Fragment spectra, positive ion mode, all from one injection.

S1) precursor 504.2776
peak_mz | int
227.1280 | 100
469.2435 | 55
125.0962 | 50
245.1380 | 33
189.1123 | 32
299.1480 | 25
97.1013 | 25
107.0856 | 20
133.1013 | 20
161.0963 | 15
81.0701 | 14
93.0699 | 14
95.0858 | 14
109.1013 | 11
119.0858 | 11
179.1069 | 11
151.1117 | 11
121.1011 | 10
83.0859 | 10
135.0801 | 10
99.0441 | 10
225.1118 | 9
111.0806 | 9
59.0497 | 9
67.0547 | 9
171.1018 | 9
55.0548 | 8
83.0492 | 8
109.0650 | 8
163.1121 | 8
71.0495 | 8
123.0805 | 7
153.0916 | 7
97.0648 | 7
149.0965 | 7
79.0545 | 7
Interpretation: Tentative formulas, best first: C28H42NO5S+, score 0.30; C24H42NO10+, score 0.09. Fragments with one fitting formula: 119.0858 C9H11+, 109.1013 C8H13+, 107.0856 C8H11+, 97.1013 C7H13+, 95.0858 C7H11+, 93.0699 C7H9+, 83.0859 C6H11+, 81.0701 C6H9+, 79.0545 C6H7+, 71.0495 C4H7O+, 67.0547 C5H7+, 59.0497 C3H7O+, 55.0548 C4H7+. tR 4.2 min.

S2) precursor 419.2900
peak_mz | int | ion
125.0963 | 100 | 
81.0701 | 78 | C6H9+
93.0700 | 72 | C7H9+
95.0856 | 69 | C7H11+
107.0856 | 65 | C8H11+
361.2349 | 55 | 
385.2605 | 53 | C24H35NO3+•
133.1013 | 49 | 
401.2717 | 46 | 
99.0442 | 46 | C5H7O2+
123.1168 | 44 | C9H15+
149.0966 | 44 | 
121.1013 | 42 | 
119.0857 | 42 | C9H11+
109.1012 | 41 | C8H13+
111.0803 | 41 | C7H11O+
109.0646 | 39 | C7H9O+
97.1011 | 36 | C7H13+
189.1120 | 36 | C9H17O4+
85.0650 | 36 | C5H9O+
135.0808 | 35 | 
59.0498 | 33 | C3H7O+
293.2097 | 33 | C18H29O3+
151.1118 | 31 | C10H15O+
83.0858 | 31 | C6H11+
105.0699 | 31 | C8H9+
95.0492 | 31 | C6H7O+
55.0548 | 30 | C4H7+
83.0493 | 30 | C5H7O+
67.0547 | 29 | C5H7+
135.1169 | 29 | 
123.0803 | 28 | 
99.0806 | 28 | C6H11O+
153.0912 | 27 | C9H13O2+
147.1172 | 26 | C11H15+
367.2494 | 25 | C24H33NO2+•
Interpretation: Best ion formula, uncertain: C24H39N2O4+. A better scan would help confirm this. tR 4.2 min.

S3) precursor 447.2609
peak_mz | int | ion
241.1435 | 100 | C13H21O4+
227.1279 | 86 | C12H19O4+
125.0962 | 85 | 
429.2487 | 74 | C22H37O8+ loss of H2O
139.1118 | 65 | C9H15O+
97.1013 | 59 | C7H13+
121.1012 | 57 | 
203.1277 | 56 | C10H19O4+
189.1123 | 55 | C9H17O4+
411.2383 | 37 | C22H35O7+ loss of 2 H2O
245.1382 | 36 | C12H21O5+
81.0701 | 35 | C6H9+
259.1537 | 33 | C13H23O5+
107.0857 | 27 | C8H11+
93.0700 | 26 | C7H9+
95.0857 | 22 | C7H11+
83.0857 | 20 | C6H11+
69.0702 | 17 | C5H9+
55.0548 | 17 | C4H7+
99.0443 | 16 | C5H7O2+
149.0963 | 16 | 
97.0649 | 15 | C6H9O+
67.0546 | 15 | C5H7+
123.0804 | 14 | 
171.1019 | 12 | C9H15O3+
111.0804 | 12 | C7H11O+
153.0910 | 12 | C9H13O2+
109.1011 | 12 | C8H13+
79.0545 | 11 | C6H7+
83.0494 | 11 | C5H7O+
109.0648 | 11 | C7H9O+
119.0855 | 10 | C9H11+
133.1010 | 10 | 
71.0494 | 10 | C4H7O+
85.0650 | 9 | C5H9O+
95.0491 | 9 | C6H7O+
Interpretation: Best ion formula, uncertain: C22H39O9+. tR 4.3 min.

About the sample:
Species: Homo sapiens
Acquired on: Q Exactive
Clinical group: healthy
Method: C18 positive ESI, Q Exactive
Extract: ethanol-water (9:1)
Material: oral cavity
Dataset: Amerindians UrbanizationGradient
Tags: feces, urine, skin, urban
MassIVE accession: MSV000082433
